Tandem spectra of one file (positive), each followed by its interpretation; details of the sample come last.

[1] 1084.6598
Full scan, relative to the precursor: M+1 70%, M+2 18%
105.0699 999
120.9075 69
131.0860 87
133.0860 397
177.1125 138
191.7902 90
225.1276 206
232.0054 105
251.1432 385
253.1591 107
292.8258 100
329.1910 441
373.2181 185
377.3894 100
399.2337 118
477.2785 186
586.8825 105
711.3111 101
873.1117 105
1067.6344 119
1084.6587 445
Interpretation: Precursor loses NH3 to 1067.6344. Fragments with one fitting formula: 131.0860 C10H11+, 105.0699 C8H9+. No confident formula. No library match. Elutes at 1.9 min. CE 35.

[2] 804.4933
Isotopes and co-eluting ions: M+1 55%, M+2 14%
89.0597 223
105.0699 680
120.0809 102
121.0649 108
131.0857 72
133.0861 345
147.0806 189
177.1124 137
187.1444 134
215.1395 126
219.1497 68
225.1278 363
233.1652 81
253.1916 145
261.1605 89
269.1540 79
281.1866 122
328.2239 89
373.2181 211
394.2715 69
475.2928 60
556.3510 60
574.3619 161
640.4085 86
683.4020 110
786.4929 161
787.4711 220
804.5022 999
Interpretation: Fragments with one fitting formula: 131.0857 C10H11+, 121.0649 C8H9O+, 120.0809 C8H10N+, 105.0699 C8H9+, 89.0597 C4H9O2+. Often a marker: 120.0809 (phenylalanine immonium), 89.0597 (polyethylene glycol unit); isomers are possible. No confident formula. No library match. Elutes at 1.9 min. CE 35.

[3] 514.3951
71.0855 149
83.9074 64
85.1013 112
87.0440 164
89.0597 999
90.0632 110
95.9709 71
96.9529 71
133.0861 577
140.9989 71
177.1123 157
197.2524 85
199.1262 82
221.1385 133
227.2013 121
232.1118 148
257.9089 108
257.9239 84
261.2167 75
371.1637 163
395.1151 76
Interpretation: Tentatively CCCCCCCCCOCCOCCOCCOCCOCCOCCOCCOCCO (C25H52O9, [M+NH4]+). Likely class: Organooxygen compounds. A better scan would help confirm this. Estimated probability 0.57. The spectrum may be mixed. Elutes at 2.0 min. CE 35.
Peak assignments: 227.2013 C14H27O2+ | 221.1385 C10H21O5+ | 177.1123 C8H17O4+ | 89.0597 C4H9O2+ | 87.0440 C4H7O2+ | 85.1013 C6H13+ | 71.0855 C5H11+
Ranked candidates for C25H52O9 [M+NH4]+: CCCCCCCCCOCCOCCOCCOCCOCCOCCOCCOCCO: 57% | not listed: 43%

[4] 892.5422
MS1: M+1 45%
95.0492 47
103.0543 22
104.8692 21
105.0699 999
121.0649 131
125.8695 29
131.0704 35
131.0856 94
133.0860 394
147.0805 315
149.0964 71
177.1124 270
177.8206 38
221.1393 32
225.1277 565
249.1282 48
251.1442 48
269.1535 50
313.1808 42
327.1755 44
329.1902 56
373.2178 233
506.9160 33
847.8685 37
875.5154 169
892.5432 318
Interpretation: Best ion formula, uncertain: C48H78NO14+. Estimated probability 0.59. Elutes at 1.9 min. CE 35.
Peak assignments: 892.5432 precursor | 875.5154 C48H75O14+ (NH3 lost) | 373.2178 C26H29O2+ | 329.1902 C24H25O+ | 327.1755 C24H23O+ | 313.1808 C20H25O3+ | 269.1535 C18H21O2+ | 251.1442 C18H19O+ | 249.1282 C18H17O+ | 225.1277 C16H17O+ | 149.0964 C10H13O+ | 147.0805 C10H11O+ | 131.0856 C10H11+ | 121.0649 C8H9O+ | 105.0699 C8H9+ | 95.0492 C6H7O+
Ranked candidates for C48H74O14 [M+NH4]+: CC(c1ccccc1)c1ccc(OCCOCCOCCOCCOCCOCCOCCOCCOCCOCCOCCOCCOCCO)c(C(C)c2ccccc2)c1: 23% | not listed: 77%

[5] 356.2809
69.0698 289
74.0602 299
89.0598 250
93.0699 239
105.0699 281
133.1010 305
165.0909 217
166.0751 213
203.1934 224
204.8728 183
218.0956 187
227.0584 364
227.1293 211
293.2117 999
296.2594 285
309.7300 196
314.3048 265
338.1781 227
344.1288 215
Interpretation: Best ion formula, uncertain: C20H38NO4+. Estimated probability 0.89. Elutes at 2.0 min. CE 35.
Peak assignments: 296.2594 C18H34NO2+ (C2H4O2 lost) | 293.2117 C18H29O3+ (C2H9NO lost) | 165.0909 C10H13O2+ | 105.0699 C8H9+ | 93.0699 C7H9+ | 74.0602 C3H8NO+ | 69.0698 C5H9+

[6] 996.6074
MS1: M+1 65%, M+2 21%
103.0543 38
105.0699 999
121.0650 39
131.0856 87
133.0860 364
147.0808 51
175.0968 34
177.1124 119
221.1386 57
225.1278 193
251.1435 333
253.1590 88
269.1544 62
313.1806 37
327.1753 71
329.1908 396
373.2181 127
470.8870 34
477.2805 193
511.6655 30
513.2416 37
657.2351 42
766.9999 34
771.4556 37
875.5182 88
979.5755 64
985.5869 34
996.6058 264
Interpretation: Fragments with one fitting formula: 131.0856 C10H11+, 105.0699 C8H9+. No confident formula. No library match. Elutes at 2.0 min. CE 35.

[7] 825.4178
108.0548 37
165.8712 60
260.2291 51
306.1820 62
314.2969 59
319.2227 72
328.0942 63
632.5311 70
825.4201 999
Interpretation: Best ion formula, uncertain: C44H66KO12+. This ion alone may not settle the call. The spectrum may be mixed. Elutes at 1.9 min. CE 35.

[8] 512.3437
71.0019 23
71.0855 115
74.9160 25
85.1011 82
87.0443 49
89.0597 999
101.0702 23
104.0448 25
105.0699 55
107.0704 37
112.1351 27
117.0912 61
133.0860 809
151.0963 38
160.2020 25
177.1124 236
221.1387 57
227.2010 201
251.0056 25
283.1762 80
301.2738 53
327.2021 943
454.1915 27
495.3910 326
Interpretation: Best ion formula, uncertain: C24H50NO10+. Estimated probability 0.67. The spectrum may be mixed. Elutes at 2.0 min. CE 35.
Peak assignments: 327.2021 C14H31O8+ | 301.2738 C18H37O3+ | 283.1762 C12H27O7+ | 227.2010 C14H27O2+ | 221.1387 C10H21O5+ | 177.1124 C8H17O4+ | 117.0912 C6H13O2+ | 105.0699 C8H9+ | 89.0597 C4H9O2+ | 87.0443 C4H7O2+ | 85.1011 C6H13+ | 71.0855 C5H11+

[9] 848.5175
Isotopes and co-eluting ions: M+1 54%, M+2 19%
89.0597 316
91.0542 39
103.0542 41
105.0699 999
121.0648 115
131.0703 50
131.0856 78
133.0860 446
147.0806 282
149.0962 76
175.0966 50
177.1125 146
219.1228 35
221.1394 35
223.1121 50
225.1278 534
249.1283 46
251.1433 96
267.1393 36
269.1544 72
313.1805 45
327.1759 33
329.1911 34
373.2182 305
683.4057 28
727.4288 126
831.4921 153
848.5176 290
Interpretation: Best ion formula, uncertain: C46H74NO13+. Estimated probability 0.56. Elutes at 1.9 min. CE 35.
Peak assignments: 848.5176 precursor | 831.4921 C46H71O13+ (NH3 lost) | 727.4288 C38H63O13+ | 313.1805 C20H25O3+ | 269.1544 C18H21O2+ | 251.1433 C18H19O+ | 249.1283 C18H17O+ | 225.1278 C16H17O+ | 223.1121 C16H15O+ | 175.0966 C8H15O4+ | 149.0962 C10H13O+ | 147.0806 C10H11O+ | 131.0856 C10H11+ | 131.0703 C6H11O3+ | 121.0648 C8H9O+ | 105.0699 C8H9+ | 103.0542 C8H7+

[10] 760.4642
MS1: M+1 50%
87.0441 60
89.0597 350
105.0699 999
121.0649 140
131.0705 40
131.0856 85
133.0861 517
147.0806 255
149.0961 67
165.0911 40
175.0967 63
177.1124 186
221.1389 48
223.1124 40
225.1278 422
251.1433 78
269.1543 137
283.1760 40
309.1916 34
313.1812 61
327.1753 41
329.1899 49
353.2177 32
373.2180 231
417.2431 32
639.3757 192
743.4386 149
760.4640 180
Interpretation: Precursor loses NH3 to 743.4386. Fragments with one fitting formula: 149.0961 C10H13O+, 131.0856 C10H11+, 121.0649 C8H9O+, 105.0699 C8H9+, 89.0597 C4H9O2+, 87.0441 C4H7O2+. Often a marker: 89.0597 (polyethylene glycol unit); isomers are possible. No confident formula. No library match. Elutes at 2.0 min. CE 35.

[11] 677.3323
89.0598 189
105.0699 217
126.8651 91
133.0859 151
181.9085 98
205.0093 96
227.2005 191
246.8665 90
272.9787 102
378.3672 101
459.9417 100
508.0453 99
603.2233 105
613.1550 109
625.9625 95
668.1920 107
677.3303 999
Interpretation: The ion is C34H54KO11+. This ion alone may not settle the call. Elutes at 1.9 min. CE 35.

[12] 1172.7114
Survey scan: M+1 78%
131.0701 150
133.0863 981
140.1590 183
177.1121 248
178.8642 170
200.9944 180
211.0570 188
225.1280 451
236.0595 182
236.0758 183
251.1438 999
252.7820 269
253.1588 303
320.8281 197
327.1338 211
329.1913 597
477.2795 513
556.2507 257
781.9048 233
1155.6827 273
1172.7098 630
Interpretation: Precursor loses NH3 to 1155.6827. Fragments with one fitting formula: 131.0701 C6H11O3+. No confident formula. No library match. Elutes at 2.0 min. CE 35.

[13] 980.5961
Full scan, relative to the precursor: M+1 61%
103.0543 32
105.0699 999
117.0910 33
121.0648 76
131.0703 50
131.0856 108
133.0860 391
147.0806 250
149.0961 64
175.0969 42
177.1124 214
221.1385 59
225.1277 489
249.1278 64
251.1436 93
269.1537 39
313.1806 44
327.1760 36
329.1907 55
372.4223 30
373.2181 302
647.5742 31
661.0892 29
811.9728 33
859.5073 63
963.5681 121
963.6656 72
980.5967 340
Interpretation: Best ion formula, uncertain: C47H91KNO17+. This ion alone may not settle the call. Estimated probability 0.53. Elutes at 1.9 min. CE 35.
Peak assignments: 980.5967 precursor | 963.5681 C47H88KO17+ (NH3 lost) | 373.2181 C24H32KN+• | 329.1907 C24H25O+ | 313.1806 C20H25O3+ | 251.1436 C18H19O+ | 249.1278 C18H17O+ | 225.1277 C16H17O+ | 221.1385 C10H21O5+ | 177.1124 C8H17O4+ | 175.0969 C8H15O4+ | 149.0961 C10H13O+ | 147.0806 C10H11O+ | 131.0856 C10H11+ | 131.0703 C6H11O3+ | 121.0648 C8H9O+ | 105.0699 C8H9+

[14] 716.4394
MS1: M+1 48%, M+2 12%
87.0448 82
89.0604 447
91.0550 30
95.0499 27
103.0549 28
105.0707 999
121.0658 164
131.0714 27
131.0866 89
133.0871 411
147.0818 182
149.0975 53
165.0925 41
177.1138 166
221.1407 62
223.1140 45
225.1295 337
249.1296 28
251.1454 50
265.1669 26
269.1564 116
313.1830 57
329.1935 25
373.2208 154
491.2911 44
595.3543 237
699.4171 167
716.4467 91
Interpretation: Fragments with one fitting formula: 89.0604 C4H9O2+, 87.0448 C4H7O2+. Often a marker: 89.0604 (polyethylene glycol unit); isomers are possible. No confident formula. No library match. Elutes at 2.0 min. CE 35.

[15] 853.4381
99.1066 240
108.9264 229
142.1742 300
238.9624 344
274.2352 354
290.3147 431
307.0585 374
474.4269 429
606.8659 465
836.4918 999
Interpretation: Best ion formula, uncertain: C42H70KO15+. This ion alone may not settle the call. Elutes at 1.9 min. CE 35.

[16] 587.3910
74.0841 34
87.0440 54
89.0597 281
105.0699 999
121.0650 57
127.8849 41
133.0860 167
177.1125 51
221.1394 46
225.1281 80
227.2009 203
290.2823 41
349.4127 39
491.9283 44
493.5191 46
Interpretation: Fragments with one fitting formula: 121.0650 C8H9O+, 105.0699 C8H9+, 89.0597 C4H9O2+, 87.0440 C4H7O2+. Often a marker: 89.0597 (polyethylene glycol unit); isomers are possible. Ranked ion formulas (unconfirmed): C30H55N2O9+ (79% of fragment height). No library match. The spectrum may be mixed. Elutes at 1.9 min. CE 35.

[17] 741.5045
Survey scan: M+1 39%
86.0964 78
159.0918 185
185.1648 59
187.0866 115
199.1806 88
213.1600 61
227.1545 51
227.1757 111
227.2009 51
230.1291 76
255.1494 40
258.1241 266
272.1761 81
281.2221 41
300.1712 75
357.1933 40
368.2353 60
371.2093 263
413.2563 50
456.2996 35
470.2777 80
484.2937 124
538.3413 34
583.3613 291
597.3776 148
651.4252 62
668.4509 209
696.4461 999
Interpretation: Precursor loses C2H7N to 696.4461. Fragments with one fitting formula: 159.0918 C10H11N2+, 86.0964 C5H12N+. Often a marker: 159.0918 (tryptophan immonium); isomers are possible. No confident formula. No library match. Elutes at 2.0 min. CE 35.

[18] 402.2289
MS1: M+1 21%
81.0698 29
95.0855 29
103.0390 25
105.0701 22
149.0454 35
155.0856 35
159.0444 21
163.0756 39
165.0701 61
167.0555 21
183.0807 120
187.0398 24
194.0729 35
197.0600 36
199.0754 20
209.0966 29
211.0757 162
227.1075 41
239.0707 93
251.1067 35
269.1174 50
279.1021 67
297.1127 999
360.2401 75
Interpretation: Best ion formula, uncertain: C18H37NNaO5S+. This ion alone may not settle the call. Much of the strong signal is not assigned to this ion. Elutes at 1.9 min. CE 35.

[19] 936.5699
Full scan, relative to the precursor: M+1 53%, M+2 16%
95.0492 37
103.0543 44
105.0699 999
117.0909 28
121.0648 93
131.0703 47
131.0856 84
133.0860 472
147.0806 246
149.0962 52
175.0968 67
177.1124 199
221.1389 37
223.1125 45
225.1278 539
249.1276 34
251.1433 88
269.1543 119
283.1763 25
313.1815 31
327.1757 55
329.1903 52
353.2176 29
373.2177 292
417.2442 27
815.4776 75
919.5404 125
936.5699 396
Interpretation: Precursor loses NH3 to 919.5404. Fragments with one fitting formula: 149.0962 C10H13O+, 131.0856 C10H11+, 121.0648 C8H9O+, 105.0699 C8H9+. No confident formula. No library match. Elutes at 1.9 min. CE 35.

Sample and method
Organism: Homo sapiens
Mass spectrometer: Obitrap ID-X Tribrid
Study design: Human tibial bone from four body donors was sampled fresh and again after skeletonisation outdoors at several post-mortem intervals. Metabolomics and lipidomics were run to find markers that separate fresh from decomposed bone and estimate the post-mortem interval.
Sample metadata: decomposition stage: Skeletonised; method: reversed-phase C18, positive ESI, lipidomics; material: tibial bone; time: 219 days post-mortem; clinical group: deceased body donor
Study: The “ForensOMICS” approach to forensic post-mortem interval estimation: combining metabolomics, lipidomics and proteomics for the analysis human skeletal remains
